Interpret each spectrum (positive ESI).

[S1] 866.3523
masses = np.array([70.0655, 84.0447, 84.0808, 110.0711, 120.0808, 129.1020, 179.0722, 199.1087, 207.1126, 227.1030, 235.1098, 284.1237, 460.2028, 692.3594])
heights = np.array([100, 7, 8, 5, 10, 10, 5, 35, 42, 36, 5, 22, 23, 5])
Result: Ion formula probably C36H52N9O16+. Likely class: Polypeptides. (p = 0.89). Retention time: 2.3 min.
Fragment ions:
70.0655 C4H8N+
84.0447 C4H6NO+
84.0808 C5H10N+
110.0711 C5H8N3+
120.0808 C8H10N+
129.1020 C6H13N2O+
199.1087 C9H15N2O3+
207.1126 C11H15N2O2+
227.1030 C10H15N2O4+
284.1237 C12H18N3O5+
Structure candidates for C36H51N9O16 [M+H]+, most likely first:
CC(NC(=O)C(CO)NC(=O)CNC(=O)C(CCC(=O)O)NC(=O)C1CCCN1C(=O)C(CC(=O)O)NC(=O)CNC(=O)C(Cc1ccccc1)NC(=O)C(N)CO)C(=O)O (in silico), p=0.16
not listed, p=0.84

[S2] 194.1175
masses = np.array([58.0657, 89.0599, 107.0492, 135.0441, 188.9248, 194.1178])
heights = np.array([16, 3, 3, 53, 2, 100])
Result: Tentatively (4-carboxyphenyl)methyl-trimethylazanium, C[N+](C)(C)Cc1ccc(C(=O)O)cc1 (C11H16NO2, [M]+). (p = 0.58). Retention time: 2.6 min.
Fragment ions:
58.0657 C3H8N+ loss of C8H8O2
107.0492 C7H7O+ loss of C4H9NO
135.0441 C8H7O2+ loss of C3H9N
194.1178 precursor
Structure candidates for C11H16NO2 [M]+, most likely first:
(4-carboxyphenyl)methyl-trimethylazanium, C[N+](C)(C)Cc1ccc(C(=O)O)cc1, p=0.58
(3-carboxyphenyl)methyl-trimethylazanium, C[N+](C)(C)Cc1cccc(C(=O)O)c1, p=0.06
not listed, p=0.36

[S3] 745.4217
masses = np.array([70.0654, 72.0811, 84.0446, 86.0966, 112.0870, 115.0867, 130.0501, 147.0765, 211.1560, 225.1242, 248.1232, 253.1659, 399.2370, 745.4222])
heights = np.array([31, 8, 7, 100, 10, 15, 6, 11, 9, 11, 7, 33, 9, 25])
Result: Ion formula probably C31H57N10O11+. (p = 0.57). Retention time: 2.5 min.
Fragment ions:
70.0654 C4H8N+
72.0811 C4H10N+
84.0446 C4H6NO+
86.0966 C5H12N+
112.0870 C5H10N3+
115.0867 C5H11N2O+
130.0501 C5H8NO3+
147.0765 C5H11N2O3+
211.1560 C10H19N4O+
225.1242 C11H17N2O3+
745.4222 precursor

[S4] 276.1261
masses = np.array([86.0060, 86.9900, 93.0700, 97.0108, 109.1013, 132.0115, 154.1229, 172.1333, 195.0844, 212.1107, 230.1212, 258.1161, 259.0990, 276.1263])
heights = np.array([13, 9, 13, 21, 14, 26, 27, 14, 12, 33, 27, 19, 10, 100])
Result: Tentatively 2-(7-carboxyheptyl)-1,3-thiazolidine-4-carboxylic acid, O=C(O)CCCCCCCC1NC(C(=O)O)CS1 (C12H21NO4S, [M+H]+). Likely class: Carboxylic acids and derivatives. (p = 0.68). Retention time: 2.8 min.
Fragment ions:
86.0060 C3H4NS+ loss of C9H18O4
86.9900 C3H3OS+ loss of C9H19NO3
93.0700 C7H9+ loss of C5H13NO4S
97.0108 C5H5S+ loss of C7H17NO4
109.1013 C8H13+ loss of C4H9NO4S
132.0115 C4H6NO2S+ loss of C8H16O2
154.1229 C9H16NO+ loss of C3H6O3S
172.1333 C9H18NO2+ loss of C3H4O2S
195.0844 C11H15OS+ loss of CH7NO3
212.1107 C11H18NOS+ loss of CH2O2 + H2O
230.1212 C11H20NO2S+ loss of CH2O2
258.1161 C12H20NO3S+ loss of H2O
259.0990 C12H19O4S+ loss of NH3
276.1263 precursor
Structure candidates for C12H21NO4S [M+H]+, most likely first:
2-(7-carboxyheptyl)-1,3-thiazolidine-4-carboxylic acid, O=C(O)CCCCCCCC1NC(C(=O)O)CS1, p=0.68
not listed, p=0.32

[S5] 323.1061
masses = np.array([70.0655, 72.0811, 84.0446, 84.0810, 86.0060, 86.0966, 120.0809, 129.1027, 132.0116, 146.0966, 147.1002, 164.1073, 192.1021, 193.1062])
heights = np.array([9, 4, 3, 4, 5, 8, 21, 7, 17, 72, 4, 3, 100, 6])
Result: Formula candidates: C15H19N2O4S+ (91% of fragment height). If right, neutral C15H18N2O4S, [M+H]+. If C15H19N2O4S+: fragment formulas: 192.1021 C11H14NO2+, 146.0966 C10H12N+, 132.0116 C4H6NO2S+, 129.1027 C6H13N2O+, 120.0809 C8H10N+, 86.0966 C5H12N+, 86.0060 C3H4NS+, 72.0811 C4H10N+, 70.0655 C4H8N+. Retention time: 2.5 min.

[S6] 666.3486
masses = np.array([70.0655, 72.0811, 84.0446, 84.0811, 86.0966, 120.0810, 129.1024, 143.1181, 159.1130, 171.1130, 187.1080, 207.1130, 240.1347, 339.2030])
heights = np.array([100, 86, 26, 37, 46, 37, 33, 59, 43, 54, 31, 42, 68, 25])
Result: Ion formula probably C27H52N7O10S+. This ion alone may not settle the call. (p = 0.54). Retention time: 2.9 min.
Fragment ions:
70.0655 C4H8N+
72.0811 C4H10N+
84.0446 C4H6NO+
84.0811 C5H10N+
86.0966 C5H12N+
120.0810 C8H10N+
129.1024 C6H13N2O+
143.1181 C7H15N2O+
159.1130 C7H15N2O2+
171.1130 C8H15N2O2+
187.1080 C8H15N2O3+
207.1130 C11H15N2O2+
240.1347 C11H18N3O3+

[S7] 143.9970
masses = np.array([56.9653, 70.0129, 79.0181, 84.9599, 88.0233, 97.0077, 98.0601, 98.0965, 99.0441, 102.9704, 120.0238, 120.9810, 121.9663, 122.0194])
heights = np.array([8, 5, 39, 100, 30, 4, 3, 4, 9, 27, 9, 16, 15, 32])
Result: Likely inorganic or metal-containing ion. This scan alone may not settle the call. (p = 0.78). Retention time: 2.9 min.

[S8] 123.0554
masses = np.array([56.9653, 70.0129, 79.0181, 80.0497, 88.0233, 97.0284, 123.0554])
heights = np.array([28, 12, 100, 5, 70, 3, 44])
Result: Likely formula C6H6N2O ([M+H]+, ion C6H7N2O+). Retention time: 2.4 min.

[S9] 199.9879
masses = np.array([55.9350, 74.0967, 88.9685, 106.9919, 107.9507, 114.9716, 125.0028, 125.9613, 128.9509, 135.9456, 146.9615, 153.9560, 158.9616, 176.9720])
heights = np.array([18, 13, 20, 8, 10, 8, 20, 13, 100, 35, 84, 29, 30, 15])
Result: Likely inorganic or metal-containing ion. (p = 0.80). Retention time: 3.2 min.

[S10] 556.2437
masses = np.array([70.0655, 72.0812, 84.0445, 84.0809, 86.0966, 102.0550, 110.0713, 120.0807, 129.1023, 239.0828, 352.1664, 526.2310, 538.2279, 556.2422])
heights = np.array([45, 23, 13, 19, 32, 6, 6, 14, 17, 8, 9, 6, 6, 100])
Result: Low-mass fragments fit 129.1023 C6H13N2O+, 120.0807 C8H10N+, 110.0713 C5H8N3+, 102.0550 C4H8NO2+, 86.0966 C5H12N+, 84.0809 C5H10N+, 84.0445 C4H6NO+, 72.0812 C4H10N+, 70.0655 C4H8N+. Commonly read as 120.0807 (phenylalanine immonium), 86.0966 (leucine or isoleucine immonium), 84.0809 (lysine or pipecolate immonium), though other structures fit. Formula candidates: C32H34N3O6+ (89% of fragment height). Retention time: 3.1 min.

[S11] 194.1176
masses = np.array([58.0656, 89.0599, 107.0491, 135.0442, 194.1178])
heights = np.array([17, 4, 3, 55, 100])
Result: Tentatively (4-carboxyphenyl)methyl-trimethylazanium, C[N+](C)(C)Cc1ccc(C(=O)O)cc1 (C11H16NO2, [M]+). (p = 0.58). Retention time: 3.2 min.
Fragment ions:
58.0656 C3H8N+ loss of C8H8O2
107.0491 C7H7O+ loss of C4H9NO
135.0442 C8H7O2+ loss of C3H9N
194.1178 precursor
Structure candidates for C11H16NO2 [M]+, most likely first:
(4-carboxyphenyl)methyl-trimethylazanium, C[N+](C)(C)Cc1ccc(C(=O)O)cc1, p=0.58
(3-carboxyphenyl)methyl-trimethylazanium, C[N+](C)(C)Cc1cccc(C(=O)O)c1, p=0.06
not listed, p=0.36

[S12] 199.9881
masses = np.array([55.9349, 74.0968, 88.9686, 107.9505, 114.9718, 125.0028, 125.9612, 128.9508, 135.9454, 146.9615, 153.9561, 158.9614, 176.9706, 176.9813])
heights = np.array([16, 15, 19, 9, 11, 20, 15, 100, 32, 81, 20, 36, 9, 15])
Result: Likely inorganic or metal-containing ion. (p = 0.80). Retention time: 2.6 min.

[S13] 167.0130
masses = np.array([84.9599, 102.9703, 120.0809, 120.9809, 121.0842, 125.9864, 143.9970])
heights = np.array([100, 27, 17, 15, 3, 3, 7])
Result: Likely calcium adduct ion: CaC5H7N2O2+. (p = 0.86). Retention time: 2.3 min.

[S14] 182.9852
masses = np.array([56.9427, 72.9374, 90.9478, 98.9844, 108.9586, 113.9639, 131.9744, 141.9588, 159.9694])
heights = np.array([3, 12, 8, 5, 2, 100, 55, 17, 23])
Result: Likely inorganic or metal-containing ion. (p = 0.80). Retention time: 3.2 min.

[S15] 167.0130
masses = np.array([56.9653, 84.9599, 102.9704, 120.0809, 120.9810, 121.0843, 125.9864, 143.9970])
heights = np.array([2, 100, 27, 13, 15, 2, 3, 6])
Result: Likely calcium adduct ion: CaC5H7N2O2+. (p = 0.86). Retention time: 2.8 min.

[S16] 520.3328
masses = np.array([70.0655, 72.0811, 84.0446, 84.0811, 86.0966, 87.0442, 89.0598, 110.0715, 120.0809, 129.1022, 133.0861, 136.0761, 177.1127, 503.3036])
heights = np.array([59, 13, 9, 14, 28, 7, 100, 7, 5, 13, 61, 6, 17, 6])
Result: Ion formula probably C22H50NO12+. Likely class: Organooxygen compounds. (p = 0.81). Retention time: 2.9 min.
Fragment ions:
87.0442 C4H7O2+
89.0598 C4H9O2+
133.0861 C6H13O3+
177.1127 C8H17O4+

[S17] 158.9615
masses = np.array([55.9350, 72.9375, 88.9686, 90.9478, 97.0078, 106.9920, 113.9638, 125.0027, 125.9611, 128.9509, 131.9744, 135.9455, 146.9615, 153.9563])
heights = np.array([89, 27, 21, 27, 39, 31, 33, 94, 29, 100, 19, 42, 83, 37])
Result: Likely inorganic or metal-containing ion. (p = 0.80). Retention time: 3.1 min.

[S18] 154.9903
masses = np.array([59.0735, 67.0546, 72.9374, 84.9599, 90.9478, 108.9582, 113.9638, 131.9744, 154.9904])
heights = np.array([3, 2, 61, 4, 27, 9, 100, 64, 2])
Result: Likely inorganic or metal-containing ion. (p = 0.80). Retention time: 3.1 min.

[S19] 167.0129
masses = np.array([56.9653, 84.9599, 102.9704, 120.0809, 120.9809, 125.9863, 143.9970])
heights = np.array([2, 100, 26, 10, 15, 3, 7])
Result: Likely inorganic or metal-containing ion. (p = 0.80). Retention time: 3.3 min.

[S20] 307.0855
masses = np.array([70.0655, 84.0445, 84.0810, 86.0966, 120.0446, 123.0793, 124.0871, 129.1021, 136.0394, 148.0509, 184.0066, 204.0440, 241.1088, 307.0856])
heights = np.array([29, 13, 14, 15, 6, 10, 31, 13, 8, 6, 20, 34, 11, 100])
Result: [M+H]+ of C13H14N4O3S; a weak lead is Cc1cc(C)nc(NS(=O)(=O)c2ccc(NC=O)cc2)n1 or something close to it. Likely class: Benzene and substituted derivatives. (p = 0.52). Retention time: 2.4 min.
Fragment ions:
70.0655 C4H8N+
84.0445 C4H6NO+
84.0810 C5H10N+
120.0446 C7H6NO+ loss of C6H9N3O2S
123.0793 C6H9N3+•
124.0871 C6H10N3+ loss of C7H5NO3S
136.0394 C7H6NO2+ loss of C6H9N3OS
148.0509 C7H6N3O+ loss of C6H9NO2S
184.0066 C7H6NO3S+ loss of C6H9N3
204.0440 C6H10N3O3S+ loss of C7H5N
241.1088 C13H13N4O+ loss of H2O2S
307.0856 precursor
Structure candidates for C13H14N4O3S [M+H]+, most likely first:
Cc1cc(C)nc(NS(=O)(=O)c2ccc(NC=O)cc2)n1, p=0.41
formylsulfamethin, Cc1cc(NS(=O)(=O)c2ccc(NC=O)cc2)nc(C)n1, p=0.08
C=Nc1ccc(S(=O)(=O)Nc2nc(C)cc(C)n2)cc1O (in silico), p=0.03
not listed, p=0.48

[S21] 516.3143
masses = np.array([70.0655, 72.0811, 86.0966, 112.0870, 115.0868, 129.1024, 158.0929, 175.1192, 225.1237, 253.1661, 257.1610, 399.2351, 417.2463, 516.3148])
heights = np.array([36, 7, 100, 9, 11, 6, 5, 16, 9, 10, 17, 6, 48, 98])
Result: Likely formula C22H41N7O7 ([M+H]+, ion C22H42N7O7+). (p = 0.84). Retention time: 2.7 min.
Fragment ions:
70.0655 C4H8N+
72.0811 C4H10N+
86.0966 C5H12N+
112.0870 C5H10N3+
115.0868 C5H11N2O+
129.1024 C6H13N2O+
158.0929 C6H12N3O2+
175.1192 C6H15N4O2+
225.1237 C11H17N2O3+
253.1661 C12H21N4O2+
257.1610 C11H21N4O3+
399.2351 C17H31N6O5+ loss of C5H11NO2
417.2463 C17H33N6O6+ loss of C5H9NO
516.3148 precursor

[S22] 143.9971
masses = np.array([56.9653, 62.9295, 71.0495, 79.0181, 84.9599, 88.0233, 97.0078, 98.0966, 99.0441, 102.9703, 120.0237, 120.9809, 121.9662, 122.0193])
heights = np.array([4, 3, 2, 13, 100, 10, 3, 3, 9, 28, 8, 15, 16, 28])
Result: Likely inorganic or metal-containing ion. (p = 0.80). Retention time: 2.3 min.

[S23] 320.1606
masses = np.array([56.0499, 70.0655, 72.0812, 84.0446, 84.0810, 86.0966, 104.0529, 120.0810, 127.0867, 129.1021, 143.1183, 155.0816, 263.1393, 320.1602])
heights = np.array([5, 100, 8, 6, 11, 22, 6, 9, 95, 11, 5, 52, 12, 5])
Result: [M+H]+ of C16H21N3O4; a weak lead is Gly-Phe-Pro, NCC(=O)NC(Cc1ccccc1)C(=O)N1CCCC1C(=O)O or something close to it. (p = 0.51). Retention time: 2.2 min.
Fragment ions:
56.0499 C3H6N+
70.0655 C4H8N+
72.0812 C4H10N+
84.0446 C4H6NO+
84.0810 C5H10N+
86.0966 C5H12N+
120.0810 C8H10N+
127.0867 C6H11N2O+ loss of C10H11NO3
129.1021 C6H13N2O+ loss of C10H9NO3
143.1183 C7H15N2O+ loss of C9H7NO3
155.0816 C7H11N2O2+ loss of C9H11NO2
263.1393 C14H19N2O3+ loss of C2H3NO
320.1602 precursor
Structure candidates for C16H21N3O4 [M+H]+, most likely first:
Gly-Phe-Pro, NCC(=O)NC(Cc1ccccc1)C(=O)N1CCCC1C(=O)O, p=0.34
Gly-Pro-Phe, NCC(=O)N1CCCC1C(=O)NC(Cc1ccccc1)C(=O)O, p=0.15
not listed, p=0.51

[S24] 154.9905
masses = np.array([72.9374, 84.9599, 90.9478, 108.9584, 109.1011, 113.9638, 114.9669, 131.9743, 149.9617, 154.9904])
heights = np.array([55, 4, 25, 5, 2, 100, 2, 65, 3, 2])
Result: Likely inorganic or metal-containing ion. (p = 0.80). Retention time: 2.3 min.

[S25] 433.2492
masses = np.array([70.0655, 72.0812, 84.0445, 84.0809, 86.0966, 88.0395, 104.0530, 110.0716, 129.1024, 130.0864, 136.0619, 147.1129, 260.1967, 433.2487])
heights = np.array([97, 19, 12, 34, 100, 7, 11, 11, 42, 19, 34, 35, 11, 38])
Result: Likely formula C19H36N4O5S ([M+H]+, ion C19H37N4O5S+). Likely class: Polypeptides. (p = 0.89). Retention time: 2.3 min.
Fragment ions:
70.0655 C4H8N+
72.0812 C4H10N+
84.0445 C4H6NO+
84.0809 C5H10N+
86.0966 C5H12N+
88.0395 C3H6NO2+
104.0530 C4H10NS+
110.0716 C5H8N3+
129.1024 C6H13N2O+
130.0864 C6H12NO2+
147.1129 C6H15N2O2+
260.1967 C12H26N3O3+ loss of C7H11NO2S
433.2487 precursor

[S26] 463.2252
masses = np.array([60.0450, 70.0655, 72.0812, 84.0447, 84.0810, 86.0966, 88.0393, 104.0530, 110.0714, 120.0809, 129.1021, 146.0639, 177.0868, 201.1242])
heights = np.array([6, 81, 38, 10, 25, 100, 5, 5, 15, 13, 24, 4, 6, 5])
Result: Low-mass fragments fit 120.0809 C8H10N+, 110.0714 C5H8N3+, 88.0393 C3H6NO2+, 86.0966 C5H12N+, 84.0810 C5H10N+, 84.0447 C4H6NO+, 72.0812 C4H10N+, 70.0655 C4H8N+, 60.0450 C2H6NO+. Commonly read as 110.0714 (histidine immonium), 86.0966 (leucine or isoleucine immonium), 84.0810 (lysine or pipecolate immonium), though other structures fit. Formula candidates: C24H35N2O5S+ (92% of fragment height). Retention time: 3.1 min.

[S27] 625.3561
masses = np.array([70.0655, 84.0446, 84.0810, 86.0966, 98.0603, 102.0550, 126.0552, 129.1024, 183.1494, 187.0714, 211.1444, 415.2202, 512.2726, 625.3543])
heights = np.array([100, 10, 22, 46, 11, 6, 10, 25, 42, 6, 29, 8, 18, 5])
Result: Likely formula C29H48N6O9 ([M+H]+, ion C29H49N6O9+). Likely class: Polypeptides. (p = 0.88). Retention time: 2.8 min.
Fragment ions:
70.0655 C4H8N+
84.0446 C4H6NO+
84.0810 C5H10N+
86.0966 C5H12N+
98.0603 C5H8NO+
102.0550 C4H8NO2+
126.0552 C6H8NO2+
129.1024 C6H13N2O+
183.1494 C10H19N2O+
187.0714 C7H11N2O4+
211.1444 C11H19N2O2+
415.2202 C18H31N4O7+
512.2726 C23H38N5O8+ loss of C6H11NO
625.3543 precursor

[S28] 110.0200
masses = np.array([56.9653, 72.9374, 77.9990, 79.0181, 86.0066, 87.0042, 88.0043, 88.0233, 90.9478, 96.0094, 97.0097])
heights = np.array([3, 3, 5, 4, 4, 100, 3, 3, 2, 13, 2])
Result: Likely magnesium adduct ion: MgC2H4N3O+. (p = 0.92). Retention time: 2.8 min.

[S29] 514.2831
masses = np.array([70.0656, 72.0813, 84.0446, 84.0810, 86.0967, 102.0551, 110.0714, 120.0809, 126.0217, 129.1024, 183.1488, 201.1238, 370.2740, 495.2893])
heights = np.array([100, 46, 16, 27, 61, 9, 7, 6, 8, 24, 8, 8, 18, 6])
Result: Ion formula probably C26H44NO7S+. This ion alone may not settle the call. (p = 0.83). Retention time: 3.2 min.
Fragment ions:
70.0656 C4H8N+
72.0813 C4H10N+
84.0446 C4H6NO+
84.0810 C5H10N+
86.0967 C5H12N+
102.0551 C4H8NO2+
120.0809 C8H10N+
126.0217 C2H8NO3S+
370.2740 C24H36NO2+ loss of C2H8O5S
